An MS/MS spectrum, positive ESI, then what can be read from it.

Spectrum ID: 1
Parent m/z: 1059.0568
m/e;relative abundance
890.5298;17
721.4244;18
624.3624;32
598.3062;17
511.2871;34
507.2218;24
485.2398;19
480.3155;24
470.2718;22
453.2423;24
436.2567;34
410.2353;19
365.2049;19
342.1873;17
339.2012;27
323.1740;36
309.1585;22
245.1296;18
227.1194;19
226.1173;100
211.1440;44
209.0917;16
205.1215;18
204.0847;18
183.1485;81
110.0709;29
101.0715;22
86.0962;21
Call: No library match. No confident formula. By mass alone: 110.0709 C5H8N3+, 101.0715 C4H9N2O+, 86.0962 C5H12N+. tR 5.0 min.

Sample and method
Organism: Homo sapiens
MS platform: maXis
Clinical group: healthy
Method: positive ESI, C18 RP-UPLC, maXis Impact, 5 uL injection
Extract: methanol-water (4:1)
Material: breast milk
Accession: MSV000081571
